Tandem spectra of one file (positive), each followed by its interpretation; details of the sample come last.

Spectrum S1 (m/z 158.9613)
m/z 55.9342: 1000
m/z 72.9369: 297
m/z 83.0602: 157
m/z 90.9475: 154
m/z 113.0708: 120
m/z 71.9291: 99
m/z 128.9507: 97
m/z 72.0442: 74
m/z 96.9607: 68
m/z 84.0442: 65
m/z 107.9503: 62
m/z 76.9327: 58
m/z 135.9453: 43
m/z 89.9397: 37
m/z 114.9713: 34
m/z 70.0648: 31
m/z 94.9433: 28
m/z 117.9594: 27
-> Reads as inorganic or metal-containing ion. RT = 1.7 min

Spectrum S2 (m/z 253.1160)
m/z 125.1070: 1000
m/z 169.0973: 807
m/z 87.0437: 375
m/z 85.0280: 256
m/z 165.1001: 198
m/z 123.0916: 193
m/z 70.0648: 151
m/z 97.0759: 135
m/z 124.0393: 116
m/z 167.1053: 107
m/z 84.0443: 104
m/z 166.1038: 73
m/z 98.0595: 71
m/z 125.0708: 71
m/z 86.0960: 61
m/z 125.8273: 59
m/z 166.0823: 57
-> Likely N,N'-Diacetyl-lysine, CC(=O)NCCCCC(NC(C)=O)C(=O)O (C10H18N2O4, [M+Na]+). Class: Carboxylic acids and derivatives. A better scan would help confirm this. RT = 1.7 min.
Peak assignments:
  70.0648 = C4H8N+
  84.0443 = C4H6NO+
  85.0280 = C4H5O2+
  86.0960 = C5H12N+
  87.0437 = C4H7O2+
  97.0759 = C5H9N2+
  98.0595 = C5H8NO+
  123.0916 = C7H11N2+
  124.0393 = C6H6NO2+
  125.0708 = C6H9N2O+
  125.1070 = C7H13N2+
  165.1001 = C7H14N2NaO+
  169.0973 = C8H13N2O2+
Candidates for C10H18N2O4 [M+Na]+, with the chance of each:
  0.76 N,N'-Diacetyl-lysine, CC(=O)NCCCCC(NC(C)=O)C(=O)O
  0.24 other

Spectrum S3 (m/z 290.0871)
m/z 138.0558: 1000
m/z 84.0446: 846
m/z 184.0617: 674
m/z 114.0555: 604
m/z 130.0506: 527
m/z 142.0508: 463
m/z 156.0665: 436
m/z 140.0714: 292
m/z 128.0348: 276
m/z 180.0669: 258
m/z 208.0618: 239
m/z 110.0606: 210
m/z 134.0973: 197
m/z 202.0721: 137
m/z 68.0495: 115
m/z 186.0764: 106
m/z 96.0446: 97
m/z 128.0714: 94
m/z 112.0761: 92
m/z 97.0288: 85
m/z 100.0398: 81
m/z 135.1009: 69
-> Ion formula C11H16NO8+; adduct and structure open. Another ion of the same compound would help confirm this. RT = 1.7 min

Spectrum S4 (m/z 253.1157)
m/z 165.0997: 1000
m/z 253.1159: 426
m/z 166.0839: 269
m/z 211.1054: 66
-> Likely N,N'-Diacetyl-lysine, CC(=O)NCCCCC(NC(C)=O)C(=O)O (C10H18N2O4, [M+Na]+). Class: Carboxylic acids and derivatives. RT = 1.7 min.
Peak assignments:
  165.0997 = C7H14N2NaO+
  166.0839 = C7H13NNaO2+
  211.1054 = C8H16N2NaO3+
  253.1159 = C10H18N2NaO4+ (precursor)
Candidates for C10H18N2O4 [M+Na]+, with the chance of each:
  0.80 N,N'-Diacetyl-lysine, CC(=O)NCCCCC(NC(C)=O)C(=O)O
  0.20 other

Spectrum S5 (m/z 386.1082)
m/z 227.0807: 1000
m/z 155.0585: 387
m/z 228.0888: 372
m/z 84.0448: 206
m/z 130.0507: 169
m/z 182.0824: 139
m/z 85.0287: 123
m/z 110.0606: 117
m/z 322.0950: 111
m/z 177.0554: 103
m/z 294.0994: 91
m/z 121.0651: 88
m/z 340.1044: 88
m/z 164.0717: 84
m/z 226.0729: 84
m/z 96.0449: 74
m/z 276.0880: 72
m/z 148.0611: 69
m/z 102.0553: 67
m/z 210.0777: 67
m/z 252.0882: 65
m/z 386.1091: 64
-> Small ions: 121.0651 C8H9O+, 102.0553 C4H8NO2+, 85.0287 C4H5O2+, 84.0448 C4H6NO+. RT = 1.8 min

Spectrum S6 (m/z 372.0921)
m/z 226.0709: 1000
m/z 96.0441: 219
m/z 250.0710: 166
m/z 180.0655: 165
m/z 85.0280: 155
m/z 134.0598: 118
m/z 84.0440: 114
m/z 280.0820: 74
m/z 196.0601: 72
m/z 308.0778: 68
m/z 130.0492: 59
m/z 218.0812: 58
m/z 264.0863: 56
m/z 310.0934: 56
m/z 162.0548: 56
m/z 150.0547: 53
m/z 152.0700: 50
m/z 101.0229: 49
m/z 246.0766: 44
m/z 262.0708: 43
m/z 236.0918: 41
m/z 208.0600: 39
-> Tentative composition C15H18NO10+. Another ion of the same compound would help confirm this. RT = 1.8 min.
Peak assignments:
  84.0440 = C4H6NO+
  85.0280 = C4H5O2+
  96.0441 = C5H6NO+
  101.0229 = C4H5O3+
  130.0492 = C5H8NO3+
  134.0598 = C8H8NO+
  150.0547 = C8H8NO2+
  152.0700 = C8H10NO2+
  162.0548 = C9H8NO2+
  180.0655 = C9H10NO3+
  196.0601 = C9H10NO4+
  218.0812 = C12H12NO3+
  226.0709 = C10H12NO5+
  236.0918 = C12H14NO4+
  246.0766 = C13H12NO4+
  250.0710 = C12H12NO5+
  262.0708 = C13H12NO5+
  264.0863 = C13H14NO5+
  280.0820 = C13H14NO6+

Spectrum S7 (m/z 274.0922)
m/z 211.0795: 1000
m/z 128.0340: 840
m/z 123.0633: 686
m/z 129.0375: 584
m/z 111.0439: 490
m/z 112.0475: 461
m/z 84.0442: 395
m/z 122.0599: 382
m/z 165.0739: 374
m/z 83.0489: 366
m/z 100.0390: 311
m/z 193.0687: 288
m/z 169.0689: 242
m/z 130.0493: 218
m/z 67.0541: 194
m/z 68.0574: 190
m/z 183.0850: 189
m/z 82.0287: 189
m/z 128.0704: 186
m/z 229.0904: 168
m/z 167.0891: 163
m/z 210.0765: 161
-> Ion formula C11H16NO7+; adduct and structure open. A better scan would help confirm this. RT = 1.8 min

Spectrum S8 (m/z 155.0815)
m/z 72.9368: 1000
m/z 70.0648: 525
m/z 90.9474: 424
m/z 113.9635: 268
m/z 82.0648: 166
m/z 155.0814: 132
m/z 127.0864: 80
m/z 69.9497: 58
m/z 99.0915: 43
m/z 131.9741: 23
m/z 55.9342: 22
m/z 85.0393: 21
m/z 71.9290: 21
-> Tentative composition C7H11N2O2+. Some main peaks are unassigned, so the spectrum may be mixed. RT = 1.8 min

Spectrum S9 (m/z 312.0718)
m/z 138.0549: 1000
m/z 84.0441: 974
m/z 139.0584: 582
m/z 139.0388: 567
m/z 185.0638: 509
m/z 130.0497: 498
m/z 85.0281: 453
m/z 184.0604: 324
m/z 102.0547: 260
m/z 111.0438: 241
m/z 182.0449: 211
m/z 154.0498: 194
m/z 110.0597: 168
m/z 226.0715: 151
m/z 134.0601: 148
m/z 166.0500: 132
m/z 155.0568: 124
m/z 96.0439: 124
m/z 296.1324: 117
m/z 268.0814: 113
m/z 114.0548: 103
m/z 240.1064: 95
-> Tentative composition C13H14NO8+. RT = 1.8 min.
Peak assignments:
  84.0441 = C4H6NO+
  85.0281 = C4H5O2+
  96.0439 = C5H6NO+
  102.0547 = C4H8NO2+
  110.0597 = C6H8NO+
  111.0438 = C6H7O2+
  114.0548 = C5H8NO2+
  130.0497 = C5H8NO3+
  134.0601 = C8H8NO+
  138.0549 = C7H8NO2+
  139.0388 = C7H7O3+
  154.0498 = C7H8NO3+
  155.0568 = C7H9NO3+•
  166.0500 = C8H8NO3+
  182.0449 = C8H8NO4+
  184.0604 = C8H10NO4+
  226.0715 = C10H12NO5+
  268.0814 = C12H14NO6+

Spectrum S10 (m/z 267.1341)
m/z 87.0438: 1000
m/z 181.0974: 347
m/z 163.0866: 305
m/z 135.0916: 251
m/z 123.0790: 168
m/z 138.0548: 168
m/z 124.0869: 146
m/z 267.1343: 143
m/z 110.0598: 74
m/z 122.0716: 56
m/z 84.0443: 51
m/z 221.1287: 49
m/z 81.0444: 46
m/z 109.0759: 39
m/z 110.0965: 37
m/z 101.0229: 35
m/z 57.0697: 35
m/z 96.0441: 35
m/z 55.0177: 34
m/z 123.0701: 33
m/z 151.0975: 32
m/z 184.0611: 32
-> Tentative composition C13H19N2O4+. Another ion of the same compound would help confirm this. RT = 1.8 min.
Peak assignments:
  81.0444 = C4H5N2+
  84.0443 = C4H6NO+
  87.0438 = C4H7O2+
  110.0598 = C6H8NO+
  135.0916 = C8H11N2+
  138.0548 = C7H8NO2+
  163.0866 = C9H11N2O+
  181.0974 = C9H13N2O2+
  221.1287 = C12H17N2O2+
  267.1343 = C13H19N2O4+ (precursor)

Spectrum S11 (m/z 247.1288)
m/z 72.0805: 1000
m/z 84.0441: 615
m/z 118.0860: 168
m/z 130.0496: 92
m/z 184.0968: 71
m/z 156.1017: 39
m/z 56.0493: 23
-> Likely gamma-glutamylvaline, CC(C)C(NC(=O)CCC(N)C(=O)O)C(=O)O (C10H18N2O5, [M+H]+). Class: Carboxylic acids and derivatives. RT = 1.8 min.
Peak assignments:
  72.0805 = C4H10N+ valine immonium
  84.0441 = C4H6NO+
  118.0860 = C5H12NO2+ from *NC(C(=O)O)C(C)C
  130.0496 = C5H8NO3+ from *C(=O)CCC(N)C(=O)O
  184.0968 = C9H14NO3+
Candidates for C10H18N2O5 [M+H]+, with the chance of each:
  0.71 gamma-glutamylvaline, CC(C)C(NC(=O)CCC(N)C(=O)O)C(=O)O
  0.04 2-amino-5-[[(1S)-1-carboxybutyl]amino]-5-oxopentanoic acid, CCCC(NC(=O)CCC(N)C(=O)O)C(=O)O
  0.25 other

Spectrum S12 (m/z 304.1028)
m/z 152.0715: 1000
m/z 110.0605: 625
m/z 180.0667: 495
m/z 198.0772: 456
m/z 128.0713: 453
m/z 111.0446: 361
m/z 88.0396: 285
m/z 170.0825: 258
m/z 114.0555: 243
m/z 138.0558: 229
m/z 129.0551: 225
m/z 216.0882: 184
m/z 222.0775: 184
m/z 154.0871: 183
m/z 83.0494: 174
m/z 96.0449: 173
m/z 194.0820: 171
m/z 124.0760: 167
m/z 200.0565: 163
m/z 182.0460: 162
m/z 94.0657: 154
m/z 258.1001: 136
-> Ion formula C12H18NO8+; adduct and structure open. Another ion of the same compound would help confirm this. RT = 1.9 min

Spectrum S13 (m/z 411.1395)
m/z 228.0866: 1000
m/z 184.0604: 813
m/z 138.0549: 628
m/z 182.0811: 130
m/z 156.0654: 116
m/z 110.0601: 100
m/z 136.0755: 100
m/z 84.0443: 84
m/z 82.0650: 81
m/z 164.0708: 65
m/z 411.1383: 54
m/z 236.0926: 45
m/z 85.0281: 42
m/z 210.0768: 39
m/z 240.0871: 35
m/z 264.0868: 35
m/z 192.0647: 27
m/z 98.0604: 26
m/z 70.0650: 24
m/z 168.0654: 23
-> Ranked ion formulas (unconfirmed): C18H23N2O9+ (score 0.68, explains 94%). The first would be C18H22N2O9 as [M+H]+. If C18H23N2O9+: peaks explained: 228.0866 C10H14NO5+, 184.0604 C8H10NO4+, 182.0811 C9H12NO3+, 164.0708 C9H10NO2+, 156.0654 C7H10NO3+, 138.0549 C7H8NO2+, 136.0755 C8H10NO+, 110.0601 C6H8NO+, 85.0281 C4H5O2+, 84.0443 C4H6NO+, 82.0650 C5H8N+. RT = 1.9 min

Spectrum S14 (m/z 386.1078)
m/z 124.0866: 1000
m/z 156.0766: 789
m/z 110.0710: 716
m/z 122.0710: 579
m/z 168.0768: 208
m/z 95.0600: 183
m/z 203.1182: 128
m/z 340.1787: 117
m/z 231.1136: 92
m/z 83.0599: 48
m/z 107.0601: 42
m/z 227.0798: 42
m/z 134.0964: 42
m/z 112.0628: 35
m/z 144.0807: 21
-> Tentative composition C16H20NO10+. A better scan would help confirm this. Some main peaks are unassigned, so the spectrum may be mixed. RT = 1.9 min

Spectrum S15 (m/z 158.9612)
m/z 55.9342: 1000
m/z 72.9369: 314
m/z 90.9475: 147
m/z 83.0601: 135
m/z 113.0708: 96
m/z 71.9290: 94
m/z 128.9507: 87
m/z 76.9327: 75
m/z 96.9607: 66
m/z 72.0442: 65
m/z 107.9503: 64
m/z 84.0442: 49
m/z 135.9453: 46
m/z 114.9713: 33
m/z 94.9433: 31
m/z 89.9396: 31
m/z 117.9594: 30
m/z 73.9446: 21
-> Reads as inorganic or metal-containing ion. RT = 1.9 min

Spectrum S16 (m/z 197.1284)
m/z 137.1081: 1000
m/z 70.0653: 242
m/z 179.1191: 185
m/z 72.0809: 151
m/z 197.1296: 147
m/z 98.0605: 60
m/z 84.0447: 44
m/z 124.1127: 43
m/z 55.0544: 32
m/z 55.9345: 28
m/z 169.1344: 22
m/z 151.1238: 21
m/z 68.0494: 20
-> Ion formula C10H17N2O2+; adduct and structure open. RT = 2.0 min

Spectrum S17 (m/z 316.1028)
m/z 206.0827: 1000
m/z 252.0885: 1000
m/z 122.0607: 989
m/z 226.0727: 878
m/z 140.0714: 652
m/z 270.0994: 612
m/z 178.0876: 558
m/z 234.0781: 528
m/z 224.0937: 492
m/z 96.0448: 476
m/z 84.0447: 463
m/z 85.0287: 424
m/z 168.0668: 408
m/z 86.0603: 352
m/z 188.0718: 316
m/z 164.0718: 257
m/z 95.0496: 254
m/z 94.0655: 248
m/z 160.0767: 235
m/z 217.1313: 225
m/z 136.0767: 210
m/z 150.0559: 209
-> Ion formula C13H18NO8+; adduct and structure open. Another ion of the same compound would help confirm this. RT = 2.0 min

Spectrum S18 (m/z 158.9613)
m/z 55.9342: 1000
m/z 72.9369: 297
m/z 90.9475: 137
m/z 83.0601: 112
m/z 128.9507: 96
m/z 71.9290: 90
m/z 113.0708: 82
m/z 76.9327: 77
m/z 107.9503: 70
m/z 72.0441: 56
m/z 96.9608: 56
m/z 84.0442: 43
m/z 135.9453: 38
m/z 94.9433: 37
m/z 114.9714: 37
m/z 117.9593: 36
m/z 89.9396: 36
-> Reads as inorganic or metal-containing ion. RT = 2.1 min

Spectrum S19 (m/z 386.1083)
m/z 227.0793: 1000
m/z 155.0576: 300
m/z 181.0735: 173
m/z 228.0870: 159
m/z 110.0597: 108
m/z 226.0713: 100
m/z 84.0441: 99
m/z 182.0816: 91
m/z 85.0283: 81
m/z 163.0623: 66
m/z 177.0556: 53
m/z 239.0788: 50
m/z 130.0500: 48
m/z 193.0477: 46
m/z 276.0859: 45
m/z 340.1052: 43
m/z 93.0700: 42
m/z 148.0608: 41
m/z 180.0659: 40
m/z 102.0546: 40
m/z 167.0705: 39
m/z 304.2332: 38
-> Tentative composition C16H20NO10+. RT = 2.1 min.
Peak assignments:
  84.0441 = C4H6NO+
  85.0283 = C4H5O2+
  93.0700 = C7H9+
  110.0597 = C6H8NO+
  130.0500 = C5H8NO3+
  148.0608 = C5H10NO4+
  155.0576 = C7H9NO3+•
  180.0659 = C9H10NO3+
  181.0735 = C9H11NO3+•
  182.0816 = C9H12NO3+
  226.0713 = C10H12NO5+
  227.0793 = C10H13NO5+•
  228.0870 = C10H14NO5+
  276.0859 = C14H14NO5+

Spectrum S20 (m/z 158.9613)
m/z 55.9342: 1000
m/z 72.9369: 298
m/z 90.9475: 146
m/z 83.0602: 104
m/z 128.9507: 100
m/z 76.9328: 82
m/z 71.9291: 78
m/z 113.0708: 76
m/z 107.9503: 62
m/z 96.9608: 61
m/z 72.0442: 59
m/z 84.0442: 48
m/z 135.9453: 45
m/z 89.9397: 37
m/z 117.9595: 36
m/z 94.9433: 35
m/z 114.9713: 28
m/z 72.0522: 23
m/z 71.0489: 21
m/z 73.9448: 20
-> Reads as inorganic or metal-containing ion. RT = 2.1 min

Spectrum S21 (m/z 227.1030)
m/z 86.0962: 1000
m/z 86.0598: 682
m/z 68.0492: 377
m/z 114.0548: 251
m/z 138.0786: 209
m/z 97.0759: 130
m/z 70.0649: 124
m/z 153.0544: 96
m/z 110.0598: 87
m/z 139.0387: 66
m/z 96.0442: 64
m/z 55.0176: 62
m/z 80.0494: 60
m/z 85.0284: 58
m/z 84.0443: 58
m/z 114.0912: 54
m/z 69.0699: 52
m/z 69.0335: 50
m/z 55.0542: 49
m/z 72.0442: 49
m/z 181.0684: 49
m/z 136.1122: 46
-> Ion C10H15N2O4+, likely [M+H]+ of C10H14N2O4; structure open. Class: Carboxylic acids and derivatives. RT = 2.2 min.
Peak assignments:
  55.0176 = C3H3O+
  55.0542 = C4H7+
  68.0492 = C4H6N+
  69.0335 = C4H5O+
  69.0699 = C5H9+
  70.0649 = C4H8N+
  72.0442 = C3H6NO+
  80.0494 = C5H6N+
  84.0443 = C4H6NO+
  85.0284 = C4H5O2+
  86.0598 = C4H8NO+
  86.0962 = C5H12N+
  96.0442 = C5H6NO+
  97.0759 = C5H9N2+
  110.0598 = C6H8NO+
  114.0548 = C5H8NO2+
  114.0912 = C6H12NO+
  136.1122 = C9H14N+
  138.0786 = C7H10N2O+•
  139.0387 = C7H7O3+
  153.0544 = C8H9O3+

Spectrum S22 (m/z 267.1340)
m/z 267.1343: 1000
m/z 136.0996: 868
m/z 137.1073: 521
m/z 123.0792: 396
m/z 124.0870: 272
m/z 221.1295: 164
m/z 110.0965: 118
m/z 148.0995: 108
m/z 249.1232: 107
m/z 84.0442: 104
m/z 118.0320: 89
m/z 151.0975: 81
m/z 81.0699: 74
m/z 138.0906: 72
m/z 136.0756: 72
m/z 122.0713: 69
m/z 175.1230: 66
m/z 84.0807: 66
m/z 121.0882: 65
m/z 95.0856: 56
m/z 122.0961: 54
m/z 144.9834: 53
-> Ion C13H19N2O4+, likely [M+H]+ of C13H18N2O4; structure open. Class: Carboxylic acids and derivatives. RT = 2.2 min.
Peak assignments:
  81.0699 = C6H9+
  84.0442 = C4H6NO+
  84.0807 = C5H10N+
  95.0856 = C7H11+
  110.0965 = C7H12N+
  122.0961 = C8H12N+
  136.0756 = C8H10NO+
  136.0996 = C8H12N2+•
  137.1073 = C8H13N2+
  138.0906 = C8H12NO+
  148.0995 = C9H12N2+•
  175.1230 = C11H15N2+
  249.1232 = C13H17N2O3+
  267.1343 = C13H19N2O4+ (precursor)

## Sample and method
Sample origin: Amycolatopsis japonicum
Acquired on: Orbitrap ID-X
Preparation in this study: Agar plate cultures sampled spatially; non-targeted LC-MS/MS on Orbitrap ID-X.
Genotype: EDDS gene deletion mutant
Setting: agar plate
Data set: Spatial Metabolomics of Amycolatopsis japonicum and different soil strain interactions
Keywords: Amycolatopsis japonicum, Soil bacteria, Metabolic interaction
